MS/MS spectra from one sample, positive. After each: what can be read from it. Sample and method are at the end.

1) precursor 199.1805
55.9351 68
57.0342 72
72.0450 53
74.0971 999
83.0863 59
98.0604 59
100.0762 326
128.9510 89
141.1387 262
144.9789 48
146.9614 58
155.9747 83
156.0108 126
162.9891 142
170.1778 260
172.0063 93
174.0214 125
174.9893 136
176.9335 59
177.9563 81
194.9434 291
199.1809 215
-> Best ion formula, uncertain: C11H23N2O+. Likely class: Organic carbonic acids and derivatives. (p = 0.59). tR 0.3 min.
Chance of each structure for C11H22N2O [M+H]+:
  3-cyclohexyl-1,1-diethylurea, CCN(CC)C(=O)NC1CCCCC1: 36%
  not listed: 64%
Annotated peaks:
  199.1809 = precursor
  141.1387 = C8H17N2+ loss of C3H6O
  100.0762 = C5H10NO+ loss of C6H13N
  98.0604 = C5H8NO+
  83.0863 = C6H11+
  74.0971 = C4H12N+
  72.0450 = C3H6NO+
  57.0342 = C3H5O+

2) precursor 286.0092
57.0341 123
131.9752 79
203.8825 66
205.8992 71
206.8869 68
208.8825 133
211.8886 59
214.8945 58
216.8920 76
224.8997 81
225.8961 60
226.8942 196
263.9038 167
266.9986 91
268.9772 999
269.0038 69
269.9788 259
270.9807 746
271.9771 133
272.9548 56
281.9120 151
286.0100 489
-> Reads as inorganic or metal-containing ion. (p = 0.65). tR 0.3 min.

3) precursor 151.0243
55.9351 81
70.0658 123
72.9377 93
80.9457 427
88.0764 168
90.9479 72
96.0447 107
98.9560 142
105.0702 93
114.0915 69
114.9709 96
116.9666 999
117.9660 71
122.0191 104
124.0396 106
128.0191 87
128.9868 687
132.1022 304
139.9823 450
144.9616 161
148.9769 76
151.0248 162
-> Low-mass fragments fit 96.0447 C5H6NO+. tR 0.3 min.

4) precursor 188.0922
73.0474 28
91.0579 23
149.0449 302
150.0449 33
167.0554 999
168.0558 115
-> Reads as siloxane background ion. (p = 0.95). tR 0.1 min.

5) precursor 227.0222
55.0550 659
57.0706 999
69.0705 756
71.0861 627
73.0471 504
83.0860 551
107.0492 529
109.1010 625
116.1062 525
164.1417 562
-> Reads as siloxane background ion. A better scan would help confirm this. (p = 0.93). tR 0.2 min.

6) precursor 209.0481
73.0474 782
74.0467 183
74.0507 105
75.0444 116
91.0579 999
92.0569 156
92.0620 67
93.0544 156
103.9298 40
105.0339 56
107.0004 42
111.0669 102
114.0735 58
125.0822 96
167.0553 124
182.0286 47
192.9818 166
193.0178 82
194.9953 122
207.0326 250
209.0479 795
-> Reads as metal adduct ion. (p = 0.97). tR 0.1 min.

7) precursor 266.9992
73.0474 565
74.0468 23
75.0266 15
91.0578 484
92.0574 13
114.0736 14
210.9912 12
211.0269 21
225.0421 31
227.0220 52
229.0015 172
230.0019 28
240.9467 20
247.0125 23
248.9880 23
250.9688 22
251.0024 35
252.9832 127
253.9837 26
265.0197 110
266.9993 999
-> Reads as metal adduct ion. (p = 0.59). tR 0.2 min.

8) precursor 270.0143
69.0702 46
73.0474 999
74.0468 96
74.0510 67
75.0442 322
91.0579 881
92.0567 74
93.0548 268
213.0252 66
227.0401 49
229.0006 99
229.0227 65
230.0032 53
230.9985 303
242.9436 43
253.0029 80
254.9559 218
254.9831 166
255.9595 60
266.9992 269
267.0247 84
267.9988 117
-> Reads as siloxane background ion. A better scan would help confirm this. (p = 0.93). tR 0.2 min.

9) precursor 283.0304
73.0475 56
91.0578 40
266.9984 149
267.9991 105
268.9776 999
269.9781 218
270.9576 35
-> Reads as inorganic or metal-containing ion. (p = 0.80). tR 0.1 min.

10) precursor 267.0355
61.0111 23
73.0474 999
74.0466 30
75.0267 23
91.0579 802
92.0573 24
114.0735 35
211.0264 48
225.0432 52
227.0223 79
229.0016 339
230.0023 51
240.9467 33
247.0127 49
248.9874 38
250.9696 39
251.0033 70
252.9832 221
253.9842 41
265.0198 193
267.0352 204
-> Reads as metal adduct ion. A better scan would help confirm this. (p = 0.95). tR 0.2 min.

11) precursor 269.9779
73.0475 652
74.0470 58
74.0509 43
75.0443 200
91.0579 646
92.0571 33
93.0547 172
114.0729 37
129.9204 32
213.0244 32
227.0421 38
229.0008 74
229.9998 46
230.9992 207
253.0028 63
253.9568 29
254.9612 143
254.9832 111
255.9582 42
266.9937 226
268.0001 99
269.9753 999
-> Not annotated. tR 0.1 min.

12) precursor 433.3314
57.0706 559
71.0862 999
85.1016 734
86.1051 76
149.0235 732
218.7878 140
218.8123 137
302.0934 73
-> Ion C27H45O4+, likely [M+H]+ of C27H44O4; structure open. (p = 0.91). tR 0.3 min.
Chance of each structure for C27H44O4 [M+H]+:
  CC(C)CCCCCCCOC(=O)c1ccccc1C(=O)OCCCCCCC(C)C: 14%
  2-O-decyl 1-O-nonyl benzene-1,2-dicarboxylate, CCCCCCCCCCOC(=O)c1ccccc1C(=O)OCCCCCCCCC: 9%
  not listed: 77%
Annotated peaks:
  149.0235 = C8H5O3+
  85.1016 = C6H13+
  71.0862 = C5H11+
  57.0706 = C4H9+

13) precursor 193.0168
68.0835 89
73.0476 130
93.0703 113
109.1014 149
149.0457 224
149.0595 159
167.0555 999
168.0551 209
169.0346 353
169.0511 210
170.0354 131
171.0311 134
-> Reads as siloxane background ion. (p = 0.95). tR 0.1 min.

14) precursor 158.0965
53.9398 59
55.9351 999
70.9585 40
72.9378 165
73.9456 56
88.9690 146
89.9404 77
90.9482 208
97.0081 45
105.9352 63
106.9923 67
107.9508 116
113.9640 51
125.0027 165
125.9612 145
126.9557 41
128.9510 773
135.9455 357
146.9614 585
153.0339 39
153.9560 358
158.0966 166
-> Best ion formula, uncertain: C11H12N+. May be an in-source fragment. Much of the strong signal is not assigned to this ion. tR 0.3 min.

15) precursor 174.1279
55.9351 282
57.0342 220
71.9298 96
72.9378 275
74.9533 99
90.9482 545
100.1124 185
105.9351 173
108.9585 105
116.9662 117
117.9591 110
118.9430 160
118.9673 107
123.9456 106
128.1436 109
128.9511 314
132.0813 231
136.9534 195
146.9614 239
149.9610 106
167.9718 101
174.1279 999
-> Ion formula C12H16N+; adduct and structure open. A better scan would help confirm this. Much of the strong signal is not assigned to this ion. tR 0.3 min.

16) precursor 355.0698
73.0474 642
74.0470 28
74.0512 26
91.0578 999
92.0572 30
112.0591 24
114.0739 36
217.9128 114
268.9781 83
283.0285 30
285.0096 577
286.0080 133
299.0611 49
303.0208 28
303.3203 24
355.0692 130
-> Reads as siloxane background ion. (p = 0.95). tR 0.2 min.

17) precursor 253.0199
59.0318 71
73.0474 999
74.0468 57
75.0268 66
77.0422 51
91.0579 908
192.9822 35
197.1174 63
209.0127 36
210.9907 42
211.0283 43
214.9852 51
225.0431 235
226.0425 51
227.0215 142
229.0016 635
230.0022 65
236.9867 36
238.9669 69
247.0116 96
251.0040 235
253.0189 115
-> Reads as iron adduct ion (FeC7H17O4S+). (p = 0.92). tR 0.2 min.

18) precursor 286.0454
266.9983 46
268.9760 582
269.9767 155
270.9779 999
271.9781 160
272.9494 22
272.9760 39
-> Reads as inorganic or metal-containing ion. (p = 0.80). tR 0.3 min.

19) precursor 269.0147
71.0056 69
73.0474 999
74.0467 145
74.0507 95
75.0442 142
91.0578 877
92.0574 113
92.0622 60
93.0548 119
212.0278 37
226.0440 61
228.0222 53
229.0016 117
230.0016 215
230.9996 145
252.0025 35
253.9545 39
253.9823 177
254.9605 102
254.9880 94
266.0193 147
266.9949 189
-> Not annotated. tR 0.0 min.

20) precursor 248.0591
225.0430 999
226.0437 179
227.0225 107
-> Reads as siloxane background ion. (p = 0.95). tR 0.3 min.

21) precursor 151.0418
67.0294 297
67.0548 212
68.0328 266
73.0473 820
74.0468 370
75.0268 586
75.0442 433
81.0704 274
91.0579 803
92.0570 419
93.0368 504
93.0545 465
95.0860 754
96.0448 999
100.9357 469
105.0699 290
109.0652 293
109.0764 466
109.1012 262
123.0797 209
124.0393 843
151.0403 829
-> Low-mass fragments fit 93.0545 C3H9O3+, 75.0442 C3H7O2+. tR 0.2 min.

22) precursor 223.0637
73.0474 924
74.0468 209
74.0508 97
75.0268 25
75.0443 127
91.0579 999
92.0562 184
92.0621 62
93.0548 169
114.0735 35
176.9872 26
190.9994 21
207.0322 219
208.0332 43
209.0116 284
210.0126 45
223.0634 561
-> Reads as siloxane background ion. A better scan would help confirm this. (p = 0.93). tR 0.2 min.

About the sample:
Mass spectrometer: Q Exactive HF
Preparation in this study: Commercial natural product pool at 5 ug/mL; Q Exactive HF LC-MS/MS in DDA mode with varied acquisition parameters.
Sample: material: commercial natural products pool; dose: 5 ug/mL; method: DDA, isolation window setting 3
Data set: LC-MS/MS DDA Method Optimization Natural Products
Keywords: Natural compounds, Parameters, DDA
